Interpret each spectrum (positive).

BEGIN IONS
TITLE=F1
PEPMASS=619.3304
120.0800 89
141.1013 11 C7H13N2O+
169.0960 15 C8H13N2O2+
199.1063 12 C9H15N2O3+
204.1331 17 C8H18N3O3+
217.1320 34 C13H17N2O+
219.1477 100 C13H19N2O+
220.1507 16
227.1011 44
245.1269 22 C14H17N2O2+
247.1425 55 C14H19N2O2+
248.1454 10
318.1792 9
326.1693 37 C15H24N3O5+
351.2008 28
374.1686 9 C19H24N3O5+
445.2414 9
450.2685 13
460.7445 15
461.2465 9
473.2364 12
496.2622 9
END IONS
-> Tentative composition C33H43N6O6+. tR 240 s.

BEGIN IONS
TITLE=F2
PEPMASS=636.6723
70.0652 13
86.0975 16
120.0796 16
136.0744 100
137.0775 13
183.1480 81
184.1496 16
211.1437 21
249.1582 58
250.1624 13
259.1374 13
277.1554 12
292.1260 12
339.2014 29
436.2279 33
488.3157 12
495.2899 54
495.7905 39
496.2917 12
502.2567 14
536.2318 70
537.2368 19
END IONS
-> By mass alone: 86.0975 C5H12N+, 70.0652 C4H8N+. Often a marker: 86.0975 (leucine or isoleucine immonium); isomers are possible. tR 241 s.

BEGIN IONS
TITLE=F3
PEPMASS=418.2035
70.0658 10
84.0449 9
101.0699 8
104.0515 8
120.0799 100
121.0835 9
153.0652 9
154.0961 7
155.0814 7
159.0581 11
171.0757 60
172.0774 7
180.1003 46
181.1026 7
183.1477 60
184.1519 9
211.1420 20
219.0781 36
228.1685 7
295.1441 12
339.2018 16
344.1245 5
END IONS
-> By mass alone: 101.0699 C4H9N2O+, 84.0449 C4H6NO+, 70.0658 C4H8N+. tR 242 s.

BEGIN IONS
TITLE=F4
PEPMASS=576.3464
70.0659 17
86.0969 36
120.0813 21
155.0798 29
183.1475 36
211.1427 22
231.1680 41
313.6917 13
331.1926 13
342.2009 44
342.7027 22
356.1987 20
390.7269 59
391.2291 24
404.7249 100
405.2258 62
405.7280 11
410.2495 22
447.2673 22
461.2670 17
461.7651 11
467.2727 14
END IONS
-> By mass alone: 86.0969 C5H12N+, 70.0659 C4H8N+. Often a marker: 86.0969 (leucine or isoleucine immonium), 70.0659 (proline immonium); isomers are possible. tR 242 s.

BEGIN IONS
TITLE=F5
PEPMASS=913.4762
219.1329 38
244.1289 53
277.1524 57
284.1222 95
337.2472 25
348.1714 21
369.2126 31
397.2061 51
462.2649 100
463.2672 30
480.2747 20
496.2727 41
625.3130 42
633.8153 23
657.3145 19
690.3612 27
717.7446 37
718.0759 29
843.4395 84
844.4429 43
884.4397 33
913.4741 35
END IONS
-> No annotation. tR 245 s.

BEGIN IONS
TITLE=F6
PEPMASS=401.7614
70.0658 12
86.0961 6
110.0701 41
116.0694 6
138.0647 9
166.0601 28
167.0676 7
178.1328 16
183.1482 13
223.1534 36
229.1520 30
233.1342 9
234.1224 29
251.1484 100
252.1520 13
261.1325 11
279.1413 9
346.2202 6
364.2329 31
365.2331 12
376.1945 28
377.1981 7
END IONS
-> By mass alone: 116.0694 C5H10NO2+, 86.0961 C5H12N+, 70.0658 C4H8N+. tR 247 s.

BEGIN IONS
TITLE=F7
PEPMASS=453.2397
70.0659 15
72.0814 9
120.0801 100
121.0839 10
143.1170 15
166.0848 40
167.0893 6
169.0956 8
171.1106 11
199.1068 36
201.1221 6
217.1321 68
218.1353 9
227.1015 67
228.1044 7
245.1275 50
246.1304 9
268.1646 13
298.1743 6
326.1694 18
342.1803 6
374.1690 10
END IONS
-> By mass alone: 72.0814 C4H10N+, 70.0659 C4H8N+. tR 248 s.

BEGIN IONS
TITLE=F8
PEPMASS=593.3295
337.2500 4
343.1633 100
344.1695 71
345.1746 19
462.2646 8 C29H36NO4+
466.2306 5
467.2374 5 C28H35O6+
468.2461 13
469.2525 11 C28H37O6+
470.2609 12 C26H36N3O5+
591.3138 14
593.3292 21 C33H45N4O6+ precursor
END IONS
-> Ion C33H45N4O6+, likely [M+H]+ of C33H44N4O6; structure open. Likely class: Tetrapyrroles and derivatives. tR 248 s.
Candidates for C33H44N4O6 [M+H]+, with the chance of each: CCC1=C(C)C(=O)NC1CC1=NC(=Cc2[nH]c(CC3NC(=O)C(CC)C3C)c(C)c2CCC(=O)O)C(CCC(=O)O)=C1C (in silico) 12% | CCC=C(C)C(Cc1[nH]c(C=C2N=C(CC3NC(=O)C(C)=C3CC)C(C)=C2CCC(=O)O)c(CCC(=O)O)c1C)NC=O 4% | other 84%

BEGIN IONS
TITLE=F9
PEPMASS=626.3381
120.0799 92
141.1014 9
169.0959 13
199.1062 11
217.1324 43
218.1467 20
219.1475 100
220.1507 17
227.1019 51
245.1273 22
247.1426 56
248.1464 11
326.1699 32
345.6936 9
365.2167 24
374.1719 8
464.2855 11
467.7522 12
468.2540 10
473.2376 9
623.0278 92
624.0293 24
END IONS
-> Neutral losses: C6H10O5 to 464.2855. tR 248 s.

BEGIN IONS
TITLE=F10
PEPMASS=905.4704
217.1319 18 C13H17N2O+
227.1014 36
245.1254 18
263.1007 16
268.1636 16 C13H22N3O3+
326.1694 40
380.1587 17
410.1689 29
441.3052 40
471.2213 15
491.2467 100
492.2509 26
570.2892 16
620.3032 13
634.3513 13
735.3662 63
736.3701 29
820.4554 17 C43H62N7O9+
850.4646 56
851.4683 23
886.4855 14
905.4753 41 C46H65N8O11+ precursor
END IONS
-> Tentatively CC(NC(=O)C(NC(=O)C(N)Cc1ccccc1)C(C)C)C(=O)N1CCCC1C(=O)NC(Cc1ccccc1)C(=O)N1CCCC1C(=O)NC(CCC(=O)O)C(=O)NC(C(=O)O)C(C)C or a related isomer (C46H64N8O11, [M+H]+). Likely class: Carboxylic acids and derivatives. A better scan would help confirm this. tR 249 s.
Candidates for C46H64N8O11 [M+H]+, with the chance of each: CC(NC(=O)C(NC(=O)C(N)Cc1ccccc1)C(C)C)C(=O)N1CCCC1C(=O)NC(Cc1ccccc1)C(=O)N1CCCC1C(=O)NC(CCC(=O)O)C(=O)NC(C(=O)O)C(C)C 54% | other 46%

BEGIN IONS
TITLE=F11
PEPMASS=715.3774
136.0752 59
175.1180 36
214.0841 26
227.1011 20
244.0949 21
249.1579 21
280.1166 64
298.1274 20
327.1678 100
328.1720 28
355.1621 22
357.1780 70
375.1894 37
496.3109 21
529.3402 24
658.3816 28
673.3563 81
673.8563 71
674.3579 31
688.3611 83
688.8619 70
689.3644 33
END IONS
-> Neutral losses: HCN to 688.3611. tR 250 s.

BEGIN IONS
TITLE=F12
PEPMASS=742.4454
127.0858 16 C6H11N2O+
155.0805 44 C7H11N2O2+
183.1481 58 C10H19N2O+
211.1429 81 C11H19N2O2+
212.1455 10
231.1690 30 C11H23N2O3+
245.1271 12 C14H17N2O2+
284.1379 23 C16H18N3O2+
302.1484 27 C16H20N3O3+
324.2265 42
371.2064 14
399.2006 36
400.2034 10
441.3049 100
442.3077 27
484.2893 28
512.2839 34
513.2867 12
597.3726 20
625.3668 36
626.3695 16
742.4449 56 C38H60N7O8+ precursor
END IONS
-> Tentatively CCC(C)C(NC(=O)C1CCCN1C(=O)C(Cc1ccccc1)NC(=O)C1CCCN1C(=O)CN)C(=O)NC(CC(C)C)C(=O)NC(C(=O)O)C(C)C or a related isomer (C38H59N7O8, [M+H]+). Likely class: Polypeptides. tR 254 s.
Candidates for C38H59N7O8 [M+H]+, with the chance of each: CCC(C)C(NC(=O)C(NC(=O)C1CCCN1C(=O)C(Cc1ccccc1)NC(=O)C1CCCN1C(=O)CN)C(C)CC)C(=O)NC(C(=O)O)C(C)C 30% | CCC(C)C(NC(=O)C1CCCN1C(=O)C(Cc1ccccc1)NC(=O)C1CCCN1C(=O)CN)C(=O)NC(CC(C)C)C(=O)NC(C(=O)O)C(C)C 25% | other 45%

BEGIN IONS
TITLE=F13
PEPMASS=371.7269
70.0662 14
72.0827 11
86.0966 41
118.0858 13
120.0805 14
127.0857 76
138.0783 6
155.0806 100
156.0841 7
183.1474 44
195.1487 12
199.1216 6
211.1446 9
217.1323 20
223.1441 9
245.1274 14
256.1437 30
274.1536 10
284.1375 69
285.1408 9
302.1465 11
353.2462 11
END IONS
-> By mass alone: 118.0858 C5H12NO2+, 86.0966 C5H12N+, 70.0662 C4H8N+. Often a marker: 86.0966 (leucine or isoleucine immonium); isomers are possible. tR 255 s.

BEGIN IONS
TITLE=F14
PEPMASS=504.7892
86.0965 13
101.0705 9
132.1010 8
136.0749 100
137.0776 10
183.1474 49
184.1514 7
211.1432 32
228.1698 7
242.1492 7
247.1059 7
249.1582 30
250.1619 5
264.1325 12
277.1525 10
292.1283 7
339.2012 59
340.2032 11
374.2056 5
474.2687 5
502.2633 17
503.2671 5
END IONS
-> By mass alone: 101.0705 C4H9N2O+, 86.0965 C5H12N+. tR 255 s.

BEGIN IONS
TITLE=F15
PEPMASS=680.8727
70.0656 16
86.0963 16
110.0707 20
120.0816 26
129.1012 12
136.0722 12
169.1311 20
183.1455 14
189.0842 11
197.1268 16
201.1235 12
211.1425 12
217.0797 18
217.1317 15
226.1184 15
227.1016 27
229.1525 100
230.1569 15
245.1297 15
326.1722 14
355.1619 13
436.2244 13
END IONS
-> By mass alone: 86.0963 C5H12N+, 70.0656 C4H8N+. Often a marker: 86.0963 (leucine or isoleucine immonium), 70.0656 (proline immonium); isomers are possible. tR 255 s.

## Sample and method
Sample origin: Mus musculus
Mass spectrometer: impact
Study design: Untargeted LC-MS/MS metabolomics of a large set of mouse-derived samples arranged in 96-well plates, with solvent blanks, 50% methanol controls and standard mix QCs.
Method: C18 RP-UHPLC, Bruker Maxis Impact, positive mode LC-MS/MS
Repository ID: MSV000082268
